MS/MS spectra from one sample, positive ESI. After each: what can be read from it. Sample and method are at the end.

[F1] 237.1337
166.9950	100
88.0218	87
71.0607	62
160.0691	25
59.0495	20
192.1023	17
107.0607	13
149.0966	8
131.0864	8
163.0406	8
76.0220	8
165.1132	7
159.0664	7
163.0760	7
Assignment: Ion formula C10H21O6+; adduct and structure open. This scan alone may not settle the call. Much of the strong signal is not assigned to this ion. Observed at 7.1 min.

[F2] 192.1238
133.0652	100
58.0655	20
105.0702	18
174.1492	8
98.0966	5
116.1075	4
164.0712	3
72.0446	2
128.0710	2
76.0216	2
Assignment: Tentative composition C8H18NO4+. This spectrum alone may not be enough to confirm it. Observed at 7.1 min.

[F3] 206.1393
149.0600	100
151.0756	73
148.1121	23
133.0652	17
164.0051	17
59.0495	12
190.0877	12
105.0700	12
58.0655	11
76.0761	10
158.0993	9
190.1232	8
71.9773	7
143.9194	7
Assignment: Tentative composition C9H20NO4+. This spectrum alone may not be enough to confirm it. Much of the strong signal is not assigned to this ion. Observed at 7.1 min.

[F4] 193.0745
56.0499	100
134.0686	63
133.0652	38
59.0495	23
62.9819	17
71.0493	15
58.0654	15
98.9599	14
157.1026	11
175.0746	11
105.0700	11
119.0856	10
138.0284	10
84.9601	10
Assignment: Fragments with one fitting formula: 119.0856 C9H11+, 71.0493 C4H7O+, 59.0495 C3H7O+, 58.0654 C3H8N+, 56.0499 C3H6N+. Observed at 7.1 min.

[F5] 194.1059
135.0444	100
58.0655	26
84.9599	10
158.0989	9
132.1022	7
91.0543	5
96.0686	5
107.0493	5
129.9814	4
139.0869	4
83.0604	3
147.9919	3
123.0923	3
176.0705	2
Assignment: Fragments with one fitting formula: 58.0655 C3H8N+. Observed at 7.2 min.

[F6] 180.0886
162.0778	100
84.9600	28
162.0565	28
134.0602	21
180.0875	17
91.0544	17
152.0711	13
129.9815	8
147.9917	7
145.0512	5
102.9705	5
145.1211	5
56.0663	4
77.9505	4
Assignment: Losses from the precursor: H2O to 162.0778. Candidate ion formulas, none certain: C7H10N5O+, score 0.74. The first would be C7H9N5O as [M+H]+. Under C7H10N5O+: main product ions: 162.0778 C7H8N5+, 145.0512 C7H5N4+. Observed at 7.2 min.

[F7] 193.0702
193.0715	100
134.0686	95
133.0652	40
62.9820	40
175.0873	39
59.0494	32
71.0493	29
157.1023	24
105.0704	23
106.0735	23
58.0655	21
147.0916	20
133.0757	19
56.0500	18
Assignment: Fragments with one fitting formula: 105.0704 C8H9+, 71.0493 C4H7O+, 59.0494 C3H7O+, 58.0655 C3H8N+, 56.0500 C3H6N+. Observed at 7.2 min.

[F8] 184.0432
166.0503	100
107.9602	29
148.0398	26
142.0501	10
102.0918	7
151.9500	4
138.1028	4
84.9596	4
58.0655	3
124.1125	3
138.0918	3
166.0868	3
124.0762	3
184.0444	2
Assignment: Unknown. Observed at 7.4 min.

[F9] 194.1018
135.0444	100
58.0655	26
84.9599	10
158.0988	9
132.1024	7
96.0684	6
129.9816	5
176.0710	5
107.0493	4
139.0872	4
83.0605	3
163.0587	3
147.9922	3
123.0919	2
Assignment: Fragments with one fitting formula: 132.1024 C6H14NO2+, 58.0655 C3H8N+. Observed at 7.4 min.

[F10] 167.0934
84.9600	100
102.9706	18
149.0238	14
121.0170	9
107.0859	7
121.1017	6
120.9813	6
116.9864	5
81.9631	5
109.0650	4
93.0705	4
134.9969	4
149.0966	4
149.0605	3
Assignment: Fragments with one fitting formula: 121.1017 C9H13+, 107.0859 C8H11+. Observed at 7.6 min.

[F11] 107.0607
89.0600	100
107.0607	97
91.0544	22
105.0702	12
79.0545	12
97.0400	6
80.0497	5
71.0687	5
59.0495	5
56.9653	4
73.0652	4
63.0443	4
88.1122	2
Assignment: Fragments with one fitting formula: 80.0497 C5H6N+, 79.0545 C6H7+. Observed at 7.6 min.

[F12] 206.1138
76.0759	100	C3H10NO+
188.1287	34
102.0553	28	C4H8NO2+
170.1180	20
58.0655	13	C3H8N+
74.0239	12	C2H4NO2+
103.0756	7	C5H11O2+
85.0651	5	C5H9O+
95.0494	5	C6H7O+
69.0702	5	C5H9+
150.0272	3
84.0447	3
149.0241	3
188.0711	3
Assignment: Tentative composition C7H16N3O4+. Observed at 7.6 min.

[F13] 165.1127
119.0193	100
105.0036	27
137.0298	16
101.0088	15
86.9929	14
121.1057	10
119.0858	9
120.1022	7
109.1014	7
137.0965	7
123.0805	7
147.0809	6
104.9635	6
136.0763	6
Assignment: Tentative composition C7H17O4+. This spectrum alone may not be enough to confirm it. Much of the strong signal is not assigned to this ion. Observed at 7.6 min.

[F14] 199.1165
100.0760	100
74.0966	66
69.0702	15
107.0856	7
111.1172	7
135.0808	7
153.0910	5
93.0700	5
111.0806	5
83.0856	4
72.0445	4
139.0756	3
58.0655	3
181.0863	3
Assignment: Fragments with one fitting formula: 111.1172 C8H15+, 107.0856 C8H11+, 100.0760 C5H10NO+, 74.0966 C4H12N+, 69.0702 C5H9+. Observed at 7.7 min.

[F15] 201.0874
114.0554	100	C5H8NO2+ (C3H5NO2 lost)
141.0550	20	C7H9O3+ (CH4N2O lost)
95.0860	15	C7H11+
123.0806	15
109.1014	12
109.0650	12	C7H9O+ (CH4N2O3 lost)
137.0970	10
151.0756	10
70.0291	9	C3H4NO+
93.0701	9	C7H9+
55.0546	8	C4H7+
80.9479	8
155.1066	8
81.0701	8	C6H9+
Assignment: C8H13N2O4+; most likely C8H12N2O4 as [M+H]+. No structure assigned. Observed at 7.7 min.

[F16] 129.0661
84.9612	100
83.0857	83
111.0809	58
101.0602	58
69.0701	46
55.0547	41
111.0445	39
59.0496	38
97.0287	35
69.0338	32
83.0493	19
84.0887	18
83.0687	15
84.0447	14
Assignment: Ion formula C5H9N2O2+; adduct and structure open. Observed at 7.8 min.

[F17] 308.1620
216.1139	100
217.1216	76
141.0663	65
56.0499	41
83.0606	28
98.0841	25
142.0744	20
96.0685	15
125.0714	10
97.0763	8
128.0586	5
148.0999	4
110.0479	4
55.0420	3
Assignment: Fragments with one fitting formula: 141.0663 C6H9N2O2+, 125.0714 C6H9N2O+, 97.0763 C5H9N2+, 83.0606 C4H7N2+, 56.0499 C3H6N+. Candidate ion formulas, none certain: C15H22N3O4+, score 0.22. Observed at 7.8 min.

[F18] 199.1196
100.0760	100	C5H10NO+ (C3H5N3O lost)
74.0966	58	C4H12N+
113.1076	44	C6H13N2+ (C2H2N2O2 lost)
95.0859	15
139.0758	13
155.1296	13	C7H15N4+ (CO2 lost)
69.0701	12	C5H9+
83.0859	6	C6H11+
111.1170	6
93.0703	6
86.0966	6	C5H12N+
138.1028	5	C7H12N3+ (CH3NO2 lost)
153.0909	5
67.0543	5	C5H7+
Assignment: C8H15N4O2+; most likely C8H14N4O2 as [M+H]+. No structure assigned. Observed at 7.8 min.

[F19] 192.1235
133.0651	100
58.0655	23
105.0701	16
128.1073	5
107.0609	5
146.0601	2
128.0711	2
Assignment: Tentative composition C8H18NO4+. This spectrum alone may not be enough to confirm it. Observed at 7.9 min.

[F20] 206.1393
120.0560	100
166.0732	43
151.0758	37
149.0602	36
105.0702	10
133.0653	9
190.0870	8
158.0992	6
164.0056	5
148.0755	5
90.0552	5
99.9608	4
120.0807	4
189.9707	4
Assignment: Fragments with one fitting formula: 120.0560 C6H6N3+, 90.0552 C3H8NO2+. Observed at 8.0 min.

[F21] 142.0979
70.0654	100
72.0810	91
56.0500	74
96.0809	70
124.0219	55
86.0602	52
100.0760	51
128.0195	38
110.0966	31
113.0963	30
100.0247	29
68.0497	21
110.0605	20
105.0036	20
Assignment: C6H12N3O+; most likely C6H11N3O as [M+H]+. No structure assigned. Observed at 8.0 min.

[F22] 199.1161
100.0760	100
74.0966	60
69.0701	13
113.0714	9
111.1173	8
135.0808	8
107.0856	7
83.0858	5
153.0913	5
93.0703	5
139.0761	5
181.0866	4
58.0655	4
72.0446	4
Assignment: Fragments with one fitting formula: 111.1173 C8H15+, 107.0856 C8H11+, 100.0760 C5H10NO+, 83.0858 C6H11+, 74.0966 C4H12N+, 69.0701 C5H9+. Observed at 8.1 min.

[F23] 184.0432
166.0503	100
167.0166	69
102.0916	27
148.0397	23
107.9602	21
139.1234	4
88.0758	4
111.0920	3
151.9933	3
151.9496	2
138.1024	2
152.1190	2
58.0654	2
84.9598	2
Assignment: Losses from the precursor: NH3 to 167.0166. Observed at 8.1 min.

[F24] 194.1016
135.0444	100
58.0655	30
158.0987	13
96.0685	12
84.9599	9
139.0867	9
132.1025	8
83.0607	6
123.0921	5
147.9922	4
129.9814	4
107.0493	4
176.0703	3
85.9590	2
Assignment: Fragments with one fitting formula: 132.1025 C6H14NO2+, 83.0607 C4H7N2+, 58.0655 C3H8N+. Observed at 8.1 min.

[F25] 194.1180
178.0865	100	C10H12NO2+ (CH4 lost)
150.0919	58	C9H12NO+ (C2H4O lost)
152.0708	51	C8H10NO2+ (C3H6 lost)
151.0875	31
149.9613	29
105.9350	22
164.0711	21	C9H10NO2+ (C2H6 lost)
92.9682	18
187.1614	17
Assignment: C11H16NO2+; most likely C11H15NO2 as [M+H]+. No structure assigned. Observed at 8.1 min.
Candidates for C11H15NO2 [M+H]+, with the chance of each: 6,6-dimethyl-2,3-dihydrocyclohepta[b][1,4]dioxin-9-amine, CC1(C)C=CC(N)=C2OCCOC2=C1: 0.08; 4,5-dimethoxy-2-[(E)-prop-1-enyl]aniline, CC=Cc1cc(OC)c(OC)cc1N: 0.04; not listed: 0.88

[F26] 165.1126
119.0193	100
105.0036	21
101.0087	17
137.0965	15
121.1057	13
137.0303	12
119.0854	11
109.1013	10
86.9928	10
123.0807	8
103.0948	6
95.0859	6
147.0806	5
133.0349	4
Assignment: Tentative composition C7H17O4+. This spectrum alone may not be enough to confirm it. Much of the strong signal is not assigned to this ion. Observed at 8.3 min.

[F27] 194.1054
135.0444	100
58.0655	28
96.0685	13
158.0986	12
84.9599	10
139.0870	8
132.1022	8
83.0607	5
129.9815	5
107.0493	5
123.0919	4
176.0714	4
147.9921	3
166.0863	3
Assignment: Fragments with one fitting formula: 139.0870 C7H11N2O+, 83.0607 C4H7N2+, 58.0655 C3H8N+. Observed at 8.3 min.

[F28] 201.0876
114.0553	100	C5H8NO2+ (C3H5NO2 lost)
141.0554	35	C7H9O3+ (CH4N2O lost)
95.0860	19	C7H11+
123.0810	17
137.0966	16
81.0701	15	C6H9+
70.0289	15	C3H4NO+
165.0916	11
109.1013	10
141.0910	9
99.0445	9	C5H7O2+
93.0701	8	C7H9+
111.0439	8	C6H7O2+ (C2H6N2O2 lost)
85.0649	7	C5H9O+
Assignment: C8H13N2O4+; most likely C8H12N2O4 as [M+H]+. No structure assigned. Observed at 8.3 min.

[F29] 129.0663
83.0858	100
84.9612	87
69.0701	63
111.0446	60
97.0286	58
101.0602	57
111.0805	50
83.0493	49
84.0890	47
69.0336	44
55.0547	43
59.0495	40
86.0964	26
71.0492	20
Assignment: Ion formula C5H9N2O2+; adduct and structure open. Observed at 8.3 min.

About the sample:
Instrument: Q Exactive
Preparation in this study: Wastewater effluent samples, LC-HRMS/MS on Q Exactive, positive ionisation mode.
Material: wastewater effluent
Method: positive mode LC-MS/MS Q Exactive
Title: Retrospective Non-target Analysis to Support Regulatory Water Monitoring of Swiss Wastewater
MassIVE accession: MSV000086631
